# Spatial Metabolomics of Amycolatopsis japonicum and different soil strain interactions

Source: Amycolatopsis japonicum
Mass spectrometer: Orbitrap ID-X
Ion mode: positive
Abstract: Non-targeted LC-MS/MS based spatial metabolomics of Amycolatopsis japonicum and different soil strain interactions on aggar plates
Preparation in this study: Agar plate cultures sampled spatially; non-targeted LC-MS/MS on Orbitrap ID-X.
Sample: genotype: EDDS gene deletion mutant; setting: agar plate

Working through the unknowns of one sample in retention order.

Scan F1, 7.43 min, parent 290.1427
60.044 32 C2H6NO+
61.010 31 C2H5S+
67.054 4 C5H7+
73.891 2
78.037 40 C2H8NS+
79.054 5 C6H7+
81.070 6 C6H9+
86.060 31 C4H8NO+
91.054 5 C7H7+
93.070 13 C7H9+
97.101 6 C7H13+
103.021 81 C4H7OS+
107.085 47 C8H11+
109.101 3
111.080 33 C7H11O+
120.048 100 C4H10NOS+
125.096 13 C8H13O+
135.081 6 C9H11O+
153.091 13 C9H13O2+
183.047 3
What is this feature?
Best ion formula, uncertain: C13H24NO4S+. Estimated probability 0.70.
Possible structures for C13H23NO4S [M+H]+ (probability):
CC(=O)NCCSC1CC(=O)OC1CCCCCO (in silico) 0.10
something else 0.90

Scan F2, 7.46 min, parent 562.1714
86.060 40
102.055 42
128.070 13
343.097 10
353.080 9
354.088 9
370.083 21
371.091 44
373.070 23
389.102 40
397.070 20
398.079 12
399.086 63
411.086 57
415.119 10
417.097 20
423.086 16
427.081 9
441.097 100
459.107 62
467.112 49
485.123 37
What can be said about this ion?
Formula candidates: C30H28NO10+ (96% of fragment height). If C30H28NO10+: main product ions: 485.123 C28H21O8+, 467.112 C28H19O7+, 459.107 C26H19O8+, 441.097 C26H17O7+, 427.081 C25H15O7+, 417.097 C24H17O7+, 415.119 C25H19O6+, 411.086 C25H15O6+, 399.086 C24H15O6+, 397.070 C24H13O6+, 389.102 C23H17O6+, 373.070 C22H13O6+, 371.091 C23H15O5+, 353.080 C23H13O4+, 343.097 C22H15O4+, 128.070 C6H10NO2+, 102.055 C4H8NO2+, 86.060 C4H8NO+.

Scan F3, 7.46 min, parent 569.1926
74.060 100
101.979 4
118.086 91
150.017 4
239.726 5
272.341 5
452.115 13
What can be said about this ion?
Formula candidates: C32H29N2O8+ (73% of fragment height). Fragments with one fitting formula: 118.086 C5H12NO2+, 74.060 C3H8NO+.

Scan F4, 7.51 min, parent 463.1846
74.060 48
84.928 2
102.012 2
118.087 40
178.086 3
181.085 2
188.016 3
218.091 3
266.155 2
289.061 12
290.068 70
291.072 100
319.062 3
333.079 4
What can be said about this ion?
Ion formula C24H28N2NaO6+; adduct and structure open. This ion alone may not settle the call.

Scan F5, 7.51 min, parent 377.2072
84.044 83 C4H6NO+
107.085 61 C8H11+
109.101 22 C8H13+
119.085 14 C9H11+
121.101 54 C9H13+
130.050 100 C5H8NO3+
133.101 35 C10H13+
145.101 18 C11H13+
148.076 13 C9H10NO+
157.101 26 C12H13+
159.080 17 C11H11O+
159.117 27 C12H15+
173.133 28 C13H17+
183.117 17 C14H15+
185.133 28 C14H17+
192.066 19 C10H10NO3+
195.117 25 C15H15+
201.127 72 C14H17O+
208.061 19 C10H10NO4+
213.128 56 C15H17O+
230.155 21 C15H20NO+
248.165 17 C15H22NO2+
Identity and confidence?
C20H29N2O5+; most likely C20H28N2O5 as [M+H]+. No structure assigned. Estimated probability 0.76.

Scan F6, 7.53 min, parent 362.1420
81.070 9 C6H9+
116.034 16 C4H6NO3+
119.086 20 C9H11+
121.101 10 C9H13+
123.117 29 C9H15+
132.011 8 C4H6NO2S+
143.086 9 C11H11+
157.102 9 C12H13+
171.118 9 C13H15+
185.133 21 C14H17+
195.117 9 C15H15+
203.090 20 C13H15S+
213.128 58 C15H17O+
215.144 35
217.105 17 C14H17S+
245.100 100 C15H17OS+
247.116 27 C15H19OS+
271.116 7
288.142 15 C17H22NOS+ loss of C2H2O3
317.122 7
334.148 15 C18H24NO3S+ loss of CO
362.143 10 C19H24NO4S+ precursor
What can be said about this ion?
Best ion formula, uncertain: C19H24NO4S+. Estimated probability 0.58.

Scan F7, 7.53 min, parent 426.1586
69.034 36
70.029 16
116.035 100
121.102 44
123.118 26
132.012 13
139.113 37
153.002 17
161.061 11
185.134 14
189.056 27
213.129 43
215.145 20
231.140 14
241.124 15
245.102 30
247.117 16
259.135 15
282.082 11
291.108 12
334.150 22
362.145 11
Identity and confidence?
Fragments with one fitting formula: 70.029 C3H4NO+, 69.034 C4H5O+.

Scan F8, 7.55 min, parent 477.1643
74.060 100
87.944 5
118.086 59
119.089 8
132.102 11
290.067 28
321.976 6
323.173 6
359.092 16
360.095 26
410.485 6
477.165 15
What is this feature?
Formula candidates: C19H30N2O10P+ (79% of fragment height). Fragments with one fitting formula: 132.102 C6H14NO2+, 118.086 C5H12NO2+, 74.060 C3H8NO+.
